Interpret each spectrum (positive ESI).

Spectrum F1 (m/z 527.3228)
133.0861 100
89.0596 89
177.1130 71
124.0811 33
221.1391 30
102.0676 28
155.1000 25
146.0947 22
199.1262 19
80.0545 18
Tentative composition C28H47O9+. A better scan would help confirm this. Estimated probability 0.81. RT = 241 s.
Peak formulas, by exact mass: 89.0596: C4H9O2+

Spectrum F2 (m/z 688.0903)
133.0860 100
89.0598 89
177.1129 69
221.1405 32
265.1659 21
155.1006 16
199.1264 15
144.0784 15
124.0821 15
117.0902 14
Small ions: 89.0598 C4H9O2+. Often a marker: 89.0598 (polyethylene glycol unit); isomers are possible. No formula scored well. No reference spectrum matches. RT = 241 s

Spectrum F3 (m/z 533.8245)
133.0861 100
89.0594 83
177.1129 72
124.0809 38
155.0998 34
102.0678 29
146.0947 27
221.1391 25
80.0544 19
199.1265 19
Small ions: 89.0594 C4H9O2+. Often a marker: 89.0594 (polyethylene glycol unit); isomers are possible. No formula scored well. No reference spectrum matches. RT = 242 s

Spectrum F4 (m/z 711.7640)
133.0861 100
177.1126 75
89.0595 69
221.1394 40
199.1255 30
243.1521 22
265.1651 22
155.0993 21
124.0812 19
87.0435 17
Small ions: 89.0595 C4H9O2+, 87.0435 C4H7O2+. Often a marker: 89.0595 (polyethylene glycol unit); isomers are possible. No formula scored well. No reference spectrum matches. RT = 242 s

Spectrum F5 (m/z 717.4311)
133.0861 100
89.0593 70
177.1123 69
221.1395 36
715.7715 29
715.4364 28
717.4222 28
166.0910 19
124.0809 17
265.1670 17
Tentative composition C33H65O16+. A better scan would help confirm this. Estimated probability 0.64. RT = 242 s.
Peak formulas, by exact mass: 89.0593: C4H9O2+; 717.4222: C33H65O16+ precursor
Possible structures for C33H64O16 [M+H]+ (probability): O=C(O)CCCCCCCC(=O)OCCOCCOCCOCCOCCOCCOCCOCCOCCOCCOCCOCCO (in silico) 11%; none of these 89%

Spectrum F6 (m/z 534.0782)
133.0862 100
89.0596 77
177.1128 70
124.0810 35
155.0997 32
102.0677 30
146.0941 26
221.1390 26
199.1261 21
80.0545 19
Small ions: 89.0596 C4H9O2+. Often a marker: 89.0596 (polyethylene glycol unit); isomers are possible. No formula scored well. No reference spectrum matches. RT = 242 s

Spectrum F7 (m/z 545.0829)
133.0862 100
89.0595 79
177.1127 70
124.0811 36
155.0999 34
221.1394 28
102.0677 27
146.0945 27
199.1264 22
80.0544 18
Small ions: 89.0595 C4H9O2+. Often a marker: 89.0595 (polyethylene glycol unit); isomers are possible. No formula scored well. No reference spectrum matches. RT = 242 s

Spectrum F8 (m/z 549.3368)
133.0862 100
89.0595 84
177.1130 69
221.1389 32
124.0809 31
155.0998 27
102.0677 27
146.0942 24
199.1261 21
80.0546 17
Small ions: 89.0595 C4H9O2+. Often a marker: 89.0595 (polyethylene glycol unit); isomers are possible. No formula scored well. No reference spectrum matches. RT = 243 s

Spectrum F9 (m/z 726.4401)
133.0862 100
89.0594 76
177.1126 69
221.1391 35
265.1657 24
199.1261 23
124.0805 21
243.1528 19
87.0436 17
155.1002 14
Small ions: 89.0594 C4H9O2+, 87.0436 C4H7O2+. Often a marker: 89.0594 (polyethylene glycol unit); isomers are possible. No formula scored well. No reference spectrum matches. RT = 243 s

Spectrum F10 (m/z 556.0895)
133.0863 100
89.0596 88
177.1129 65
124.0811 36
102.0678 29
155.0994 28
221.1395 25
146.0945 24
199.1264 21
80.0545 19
Small ions: 89.0596 C4H9O2+. Often a marker: 89.0596 (polyethylene glycol unit); isomers are possible. No formula scored well. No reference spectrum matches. RT = 243 s

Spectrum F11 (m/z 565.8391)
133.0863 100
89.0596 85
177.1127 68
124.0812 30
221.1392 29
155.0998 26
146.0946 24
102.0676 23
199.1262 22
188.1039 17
Small ions: 89.0596 C4H9O2+. Often a marker: 89.0596 (polyethylene glycol unit); isomers are possible. No formula scored well. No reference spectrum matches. RT = 244 s

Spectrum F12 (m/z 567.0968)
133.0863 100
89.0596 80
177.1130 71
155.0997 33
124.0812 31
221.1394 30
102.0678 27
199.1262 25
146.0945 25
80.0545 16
Small ions: 89.0596 C4H9O2+. Often a marker: 89.0596 (polyethylene glycol unit); isomers are possible. No formula scored well. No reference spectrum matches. RT = 244 s

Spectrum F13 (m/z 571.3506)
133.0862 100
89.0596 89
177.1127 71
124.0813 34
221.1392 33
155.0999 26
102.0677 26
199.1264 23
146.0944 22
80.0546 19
Small ions: 89.0596 C4H9O2+. Often a marker: 89.0596 (polyethylene glycol unit); isomers are possible. No formula scored well. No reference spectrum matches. RT = 244 s

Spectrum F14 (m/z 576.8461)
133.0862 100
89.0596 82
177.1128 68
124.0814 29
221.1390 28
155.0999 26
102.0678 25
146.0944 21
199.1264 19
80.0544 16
Small ions: 89.0596 C4H9O2+. Often a marker: 89.0596 (polyethylene glycol unit); isomers are possible. No formula scored well. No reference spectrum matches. RT = 245 s

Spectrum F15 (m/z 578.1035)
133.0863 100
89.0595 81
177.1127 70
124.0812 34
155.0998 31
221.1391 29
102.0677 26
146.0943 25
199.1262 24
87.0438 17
Small ions: 89.0595 C4H9O2+, 87.0438 C4H7O2+. Often a marker: 89.0595 (polyethylene glycol unit); isomers are possible. No formula scored well. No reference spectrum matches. RT = 245 s

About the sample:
Source: Homo sapiens
MS platform: maXis impact HD
Run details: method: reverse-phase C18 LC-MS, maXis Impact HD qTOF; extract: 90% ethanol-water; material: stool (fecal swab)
Data set: American Gut Phase 1 - Metabolomics
Tags: human, stool, fecal, metabolome
Accession: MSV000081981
